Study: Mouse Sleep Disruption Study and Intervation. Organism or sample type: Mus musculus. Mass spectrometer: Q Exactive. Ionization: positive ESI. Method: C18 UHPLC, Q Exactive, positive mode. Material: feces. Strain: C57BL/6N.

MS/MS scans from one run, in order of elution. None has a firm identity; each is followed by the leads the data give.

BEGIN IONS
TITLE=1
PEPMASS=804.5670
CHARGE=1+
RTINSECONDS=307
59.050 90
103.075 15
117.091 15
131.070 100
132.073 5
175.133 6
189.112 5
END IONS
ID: Best ion formula, uncertain: C39H82NO15+. (p = 0.69).
Candidates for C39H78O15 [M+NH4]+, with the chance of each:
  CC(O)COC(C)COC(C)COC(C)COC(C)COC(C)COC(C)COC(C)COC(C)COC(C)COC(C)COC(C)COC(C)C(=O)O (in silico) (0.11)
  CC(O)COC(C)COC(C)COC(C)COC(C)COC(C)COC(C)COC(C)COC(C)COC(C)COC(C)COC(C)COCCC(=O)O (0.06)
  something else (0.83)

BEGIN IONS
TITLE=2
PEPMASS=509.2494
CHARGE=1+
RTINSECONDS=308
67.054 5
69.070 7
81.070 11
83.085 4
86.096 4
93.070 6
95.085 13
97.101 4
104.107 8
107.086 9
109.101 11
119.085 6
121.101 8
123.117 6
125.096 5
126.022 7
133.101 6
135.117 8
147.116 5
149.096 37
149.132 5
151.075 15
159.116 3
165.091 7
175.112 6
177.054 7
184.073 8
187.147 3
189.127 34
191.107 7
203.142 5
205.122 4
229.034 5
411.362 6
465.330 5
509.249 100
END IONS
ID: Low-mass fragments fit 109.101 C8H13+, 95.085 C7H11+, 81.070 C6H9+.

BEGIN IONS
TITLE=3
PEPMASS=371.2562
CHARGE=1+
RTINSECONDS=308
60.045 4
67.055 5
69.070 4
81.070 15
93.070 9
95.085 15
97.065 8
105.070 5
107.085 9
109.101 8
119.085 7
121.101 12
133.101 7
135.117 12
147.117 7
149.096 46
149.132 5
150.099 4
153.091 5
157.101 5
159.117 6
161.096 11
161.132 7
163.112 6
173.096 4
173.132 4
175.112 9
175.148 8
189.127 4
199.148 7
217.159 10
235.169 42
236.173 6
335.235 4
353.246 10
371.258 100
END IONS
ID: Likely 3-oxochola-4,6-dien-24-oate, CC(CCC(=O)O)C1CCC2C3C=CC4=CC(=O)CCC4(C)C3CCC12C (C24H34O3, [M+H]+). (p = 0.88).
Candidates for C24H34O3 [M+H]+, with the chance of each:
  3-oxochola-4,6-dien-24-oate, CC(CCC(=O)O)C1CCC2C3C=CC4=CC(=O)CCC4(C)C3CCC12C (0.88)
  something else (0.12)

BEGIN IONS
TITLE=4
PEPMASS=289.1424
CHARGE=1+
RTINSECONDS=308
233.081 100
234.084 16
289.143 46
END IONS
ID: Best ion formula, uncertain: C15H22NaO4+. This ion alone may not settle the call.

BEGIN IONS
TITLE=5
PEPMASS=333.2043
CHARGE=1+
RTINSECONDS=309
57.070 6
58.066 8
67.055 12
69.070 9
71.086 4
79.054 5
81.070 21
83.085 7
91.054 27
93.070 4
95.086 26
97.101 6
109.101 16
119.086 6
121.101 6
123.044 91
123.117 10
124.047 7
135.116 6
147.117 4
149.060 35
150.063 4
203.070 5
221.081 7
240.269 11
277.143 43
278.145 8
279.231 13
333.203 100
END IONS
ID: Best ion formula, uncertain: C18H30NaO4+. (p = 0.58)

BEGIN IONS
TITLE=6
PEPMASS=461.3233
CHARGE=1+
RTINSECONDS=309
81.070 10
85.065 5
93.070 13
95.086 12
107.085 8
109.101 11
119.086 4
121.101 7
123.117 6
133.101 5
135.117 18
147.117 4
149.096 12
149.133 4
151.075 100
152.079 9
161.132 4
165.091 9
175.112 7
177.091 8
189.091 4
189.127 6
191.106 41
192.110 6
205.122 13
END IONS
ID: Ion C28H45O5+, likely [M+H]+ of C28H44O5; structure open. Class: Prenol lipids. (p = 0.82)

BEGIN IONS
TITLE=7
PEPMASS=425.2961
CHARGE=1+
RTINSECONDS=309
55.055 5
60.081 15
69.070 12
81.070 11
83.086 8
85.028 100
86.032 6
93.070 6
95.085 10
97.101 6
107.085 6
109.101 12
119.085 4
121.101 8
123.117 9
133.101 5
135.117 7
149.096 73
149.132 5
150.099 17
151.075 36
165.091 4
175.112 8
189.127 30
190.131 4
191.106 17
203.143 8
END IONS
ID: Low-mass fragments fit 85.028 C4H5O2+, 69.070 C5H9+, 60.081 C3H10N+. Possible markers: 85.028 (the acylcarnitine marker).

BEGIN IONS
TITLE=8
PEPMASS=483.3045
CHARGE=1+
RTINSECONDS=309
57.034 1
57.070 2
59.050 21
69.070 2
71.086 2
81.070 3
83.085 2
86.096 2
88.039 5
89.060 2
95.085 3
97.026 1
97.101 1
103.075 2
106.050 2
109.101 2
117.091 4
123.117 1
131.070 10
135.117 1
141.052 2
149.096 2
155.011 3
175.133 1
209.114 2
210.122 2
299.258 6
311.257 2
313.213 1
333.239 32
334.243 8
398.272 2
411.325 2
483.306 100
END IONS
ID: Best ion formula, uncertain: C28H44NaO5+. A better scan would help confirm this. (p = 0.62)

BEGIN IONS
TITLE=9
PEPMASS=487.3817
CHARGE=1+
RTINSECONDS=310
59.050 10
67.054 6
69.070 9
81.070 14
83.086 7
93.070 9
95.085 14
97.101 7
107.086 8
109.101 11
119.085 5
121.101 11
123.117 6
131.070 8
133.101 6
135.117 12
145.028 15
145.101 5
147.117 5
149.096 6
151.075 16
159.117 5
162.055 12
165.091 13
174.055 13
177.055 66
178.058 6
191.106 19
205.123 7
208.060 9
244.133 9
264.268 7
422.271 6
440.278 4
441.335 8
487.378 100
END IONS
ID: Low-mass fragments fit 135.117 C10H15+, 95.085 C7H11+, 81.070 C6H9+.
